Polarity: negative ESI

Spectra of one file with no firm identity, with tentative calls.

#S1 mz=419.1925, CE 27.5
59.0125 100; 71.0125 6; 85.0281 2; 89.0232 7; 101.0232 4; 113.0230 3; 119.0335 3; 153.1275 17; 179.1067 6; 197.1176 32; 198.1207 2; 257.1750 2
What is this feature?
Formula candidates: C20H27N4O6-, score 0.11.

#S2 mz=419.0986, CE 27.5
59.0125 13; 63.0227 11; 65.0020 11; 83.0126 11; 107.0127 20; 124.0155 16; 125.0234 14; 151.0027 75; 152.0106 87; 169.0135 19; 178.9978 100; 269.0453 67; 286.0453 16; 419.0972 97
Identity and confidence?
No annotation.

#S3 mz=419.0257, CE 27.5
145.0283 6; 163.0394 5; 217.0134 5; 245.0088 22; 246.0167 8; 247.0244 59 [C12H7O6-]; 248.0278 5; 273.0044 5; 315.0146 8; 327.0146 20; 345.0254 8 [C16H9O9-]; 357.0246 12 [C17H9O9-]; 375.0349 10 [C17H11O10-]; 419.0253 100 [C18H11O12- precursor]
What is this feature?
Tentative composition C18H11O12-.

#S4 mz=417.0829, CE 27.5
59.0125 3; 151.0030 2; 227.0345 75 [C13H7O4-]; 228.0379 6; 255.0296 90; 256.0347 12; 284.0326 67 [C15H8O6-•]; 285.0397 27 [C15H9O6-]; 286.0434 2; 417.0826 100 [C20H17O10- precursor]
What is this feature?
[M-H]- of C20H18O10; probably Juglanin, O=c1c(OC2OC(CO)C(O)C2O)c(-c2ccc(O)cc2)oc2cc(O)cc(O)c12 or a near isomer. Class: Flavonoids.
Possible structures for C20H18O10 [M-H]- (probability): Juglanin, O=c1c(OC2OC(CO)C(O)C2O)c(-c2ccc(O)cc2)oc2cc(O)cc(O)c12: 0.20; Kaempferol-3-O-arabinoside, O=c1c(OC2OCC(O)C(O)C2O)c(-c2ccc(O)cc2)oc2cc(O)cc(O)c12: 0.14; none of these: 0.66

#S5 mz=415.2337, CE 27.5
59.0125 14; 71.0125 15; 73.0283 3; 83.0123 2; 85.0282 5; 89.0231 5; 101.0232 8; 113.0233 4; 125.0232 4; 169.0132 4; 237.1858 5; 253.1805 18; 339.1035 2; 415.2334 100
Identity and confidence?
Neutral losses: C6H10O5 to 253.1805. Formula candidates: C22H31N4O4-, score 0.11.

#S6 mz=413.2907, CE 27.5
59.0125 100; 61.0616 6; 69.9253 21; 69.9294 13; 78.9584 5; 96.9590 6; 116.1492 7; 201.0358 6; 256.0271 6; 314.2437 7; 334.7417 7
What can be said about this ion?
Ion C23H41O6-, likely [M-H]- of C23H42O6; structure open.

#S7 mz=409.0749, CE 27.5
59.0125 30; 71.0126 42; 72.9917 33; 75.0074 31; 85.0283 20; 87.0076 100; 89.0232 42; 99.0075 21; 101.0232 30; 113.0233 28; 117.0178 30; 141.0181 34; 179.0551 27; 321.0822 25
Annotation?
Reads as magnesium adduct ion (MgC18H18O8Na-).

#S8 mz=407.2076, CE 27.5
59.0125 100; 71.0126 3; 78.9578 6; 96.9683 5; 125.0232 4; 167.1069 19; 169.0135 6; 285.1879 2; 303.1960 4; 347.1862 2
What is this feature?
Ion C22H31O7-, likely [M-H]- of C22H32O7; structure open.

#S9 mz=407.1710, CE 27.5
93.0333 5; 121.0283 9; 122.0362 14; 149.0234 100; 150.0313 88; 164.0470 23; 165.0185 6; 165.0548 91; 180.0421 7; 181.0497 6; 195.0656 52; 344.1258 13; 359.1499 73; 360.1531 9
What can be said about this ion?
Small ions: 150.0313 C6H4N3O2-, 122.0362 C5H4N3O-.

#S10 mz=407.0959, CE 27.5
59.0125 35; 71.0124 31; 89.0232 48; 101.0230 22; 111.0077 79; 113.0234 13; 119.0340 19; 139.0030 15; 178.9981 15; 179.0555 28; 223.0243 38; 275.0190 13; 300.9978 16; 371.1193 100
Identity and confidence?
Ion C13H24ClO12-, likely [M+Cl]- of C13H24O12; structure open.

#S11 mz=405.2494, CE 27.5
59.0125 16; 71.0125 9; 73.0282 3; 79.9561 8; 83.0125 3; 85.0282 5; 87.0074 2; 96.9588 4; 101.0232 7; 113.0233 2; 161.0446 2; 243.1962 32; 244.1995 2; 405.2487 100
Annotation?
Neutral losses: C6H10O5 to 243.1962. Formula candidates: C21H33N4O4-, score 0.40.

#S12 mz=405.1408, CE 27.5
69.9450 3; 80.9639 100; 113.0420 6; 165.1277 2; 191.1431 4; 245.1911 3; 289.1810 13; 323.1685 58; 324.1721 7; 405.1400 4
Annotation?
Tentative composition C18H29O6S2-.

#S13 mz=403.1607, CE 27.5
59.0125 70; 71.0125 9; 89.0231 7; 96.9590 7; 101.0232 4; 113.0233 4; 137.0962 6; 179.1067 4; 181.0861 11 [C10H13O3-]; 197.1176 50 [C11H17O3-]; 223.0972 6 [C12H15O4-]; 241.1078 100 [C12H17O5-]; 242.1112 6; 403.1584 5 [C18H27O10- precursor]
Identity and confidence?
Tentative composition C18H27O10-. The call may need more than this one scan.

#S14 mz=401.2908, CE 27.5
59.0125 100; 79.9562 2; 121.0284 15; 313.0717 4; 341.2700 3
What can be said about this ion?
Tentative composition C22H41O6-.

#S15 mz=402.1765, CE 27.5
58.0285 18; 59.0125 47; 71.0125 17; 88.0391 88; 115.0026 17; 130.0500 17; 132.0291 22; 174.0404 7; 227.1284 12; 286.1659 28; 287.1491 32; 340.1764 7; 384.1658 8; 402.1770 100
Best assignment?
Ion C18H28NO9-, likely [M-H]- of C18H29NO9; structure open.

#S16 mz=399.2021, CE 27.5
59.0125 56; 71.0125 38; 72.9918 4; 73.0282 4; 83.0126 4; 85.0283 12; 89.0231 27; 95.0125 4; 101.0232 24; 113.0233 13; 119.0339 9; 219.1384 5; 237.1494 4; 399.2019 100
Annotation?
Formula candidates: C21H27N4O4-, score 0.09.

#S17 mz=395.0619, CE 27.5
171.0078 18; 200.0103 15; 201.0185 25; 226.9983 26; 229.0133 20; 245.0088 16; 254.9933 29; 259.0243 17 [C13H7O6-]; 275.0558 18 [C14H11O6-]; 287.0198 43; 289.0350 15 [C14H9O7-]; 319.0454 34 [C15H11O8-]; 363.0356 100 [C16H11O10-]; 395.0620 33 [C17H15O11- precursor]
Annotation?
Ion C17H15O11-, likely [M-H]- of C17H16O11; structure open.
Possible structures for C17H16O11 [M-H]- (probability): COC(=O)C=C(C(=O)OC)C1c2c(cc(O)c(O)c2O)C(=O)OC1C(=O)OC: 0.35; COC(=O)C=C(C(=O)OC)C1c2c(O)c(O)cc(O)c2C(=O)OC1C(=O)OC: 0.24; none of these: 0.41

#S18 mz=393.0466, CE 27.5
59.0125 13; 171.0079 8; 199.0030 11; 214.9980 23; 241.9853 5; 242.9933 11; 258.0169 16; 259.0241 11 [C13H7O6-]; 274.0118 13; 275.0194 16 [C13H7O7-]; 286.0116 8; 317.0300 17 [C15H9O8-]; 318.0372 9 [C15H10O8-•]; 393.0461 100 [C17H13O11- precursor]
Best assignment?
Tentative composition C17H13O11-.

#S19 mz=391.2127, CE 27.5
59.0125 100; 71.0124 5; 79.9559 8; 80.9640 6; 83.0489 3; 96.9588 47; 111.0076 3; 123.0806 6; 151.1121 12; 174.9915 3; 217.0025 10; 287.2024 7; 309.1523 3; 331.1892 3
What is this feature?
Ion C22H31O6-, likely [M-H]- of C22H32O6; structure open.

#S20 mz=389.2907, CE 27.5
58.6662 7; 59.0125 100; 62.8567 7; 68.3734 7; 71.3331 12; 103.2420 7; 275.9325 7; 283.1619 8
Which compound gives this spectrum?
Tentative composition C21H41O6-.

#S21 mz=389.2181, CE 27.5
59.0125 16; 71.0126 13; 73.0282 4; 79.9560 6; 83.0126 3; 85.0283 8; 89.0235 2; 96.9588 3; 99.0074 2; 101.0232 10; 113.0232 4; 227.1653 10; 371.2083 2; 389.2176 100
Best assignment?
Neutral losses: H2O to 371.2083, C6H10O5 to 227.1653. Formula candidates: C20H29N4O4-, score 0.36.

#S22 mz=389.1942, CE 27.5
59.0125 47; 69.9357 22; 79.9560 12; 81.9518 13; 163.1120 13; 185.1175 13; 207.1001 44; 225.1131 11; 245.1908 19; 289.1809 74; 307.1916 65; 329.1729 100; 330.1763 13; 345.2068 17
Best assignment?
Neutral losses: C2H4O2 to 329.1729.

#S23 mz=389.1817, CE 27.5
59.0125 87; 79.9562 4; 167.1069 100 [C10H15O2-]; 168.1102 6
What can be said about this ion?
Tentative composition C18H29O9-. The call may need more than this one scan.

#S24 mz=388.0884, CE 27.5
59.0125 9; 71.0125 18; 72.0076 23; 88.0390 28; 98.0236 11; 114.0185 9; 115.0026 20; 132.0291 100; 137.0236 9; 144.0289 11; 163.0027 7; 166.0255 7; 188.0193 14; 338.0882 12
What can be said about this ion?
Tentative composition C15H18NO11-.

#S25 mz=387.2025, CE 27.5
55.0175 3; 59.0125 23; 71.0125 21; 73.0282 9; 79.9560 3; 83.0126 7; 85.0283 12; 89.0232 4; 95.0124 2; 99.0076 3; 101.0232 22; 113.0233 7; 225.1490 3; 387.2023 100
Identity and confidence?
Neutral losses: C6H10O5 to 225.1490. Formula candidates: C20H27N4O4-, score 0.35.

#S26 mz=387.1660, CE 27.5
59.0125 8; 71.0125 7; 73.0282 2; 85.0283 3; 89.0231 5; 95.0490 2; 101.0232 3; 113.0234 4; 163.1121 5 [C11H15O-]; 181.1228 13 [C11H17O2-]; 225.1128 100 [C12H17O4-]; 226.1160 6; 249.1131 2; 267.1241 4 [C14H19O5-]
Which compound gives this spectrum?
Ion C18H27O9-, likely [M-H]- of C18H28O9; structure open.

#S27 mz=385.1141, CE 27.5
59.0125 17; 71.0125 15; 89.0231 9; 101.0233 6; 113.0232 6; 152.0833 6; 153.0911 14 [C9H13O2-]; 164.0470 8; 175.0029 23; 190.0264 72 [C10H6O4-•]; 205.0500 100 [C11H9O4-]; 206.0539 10; 223.0607 19 [C11H11O5-]; 247.0610 6 [C13H11O5-]
Annotation?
Ion C17H21O10-, likely [M-H]- of C17H22O10; structure open. Class: Cinnamic acids and derivatives.
Possible structures for C17H22O10 [M-H]- (probability): Sinapoylhexoside, COc1cc(C=CC(=O)OC2OC(CO)C(O)C(O)C2O)cc(OC)c1O: 0.08; COc1cc(C=CC(=O)OC2C(CO)OC(O)C(O)C2O)cc(OC)c1O: 0.03; COc1cc(C=CC(=O)OC2C(O)OC(CO)C(O)C2O)cc(OC)c1O (in silico): 0.03; none of these: 0.86

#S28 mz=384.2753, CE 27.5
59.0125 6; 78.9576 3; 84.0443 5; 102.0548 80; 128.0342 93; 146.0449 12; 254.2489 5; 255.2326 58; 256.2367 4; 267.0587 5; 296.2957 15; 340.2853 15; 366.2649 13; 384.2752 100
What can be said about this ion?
Neutral losses: H2O to 366.2649, CO2 to 340.2853, C5H7NO3 to 255.2326.

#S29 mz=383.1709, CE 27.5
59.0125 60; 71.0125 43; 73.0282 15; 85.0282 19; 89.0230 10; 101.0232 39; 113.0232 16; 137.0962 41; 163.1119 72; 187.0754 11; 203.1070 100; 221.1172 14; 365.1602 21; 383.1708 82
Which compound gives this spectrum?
Neutral losses: H2O to 365.1602, C6H10O5 to 221.1172, C6H12O6 to 203.1070.
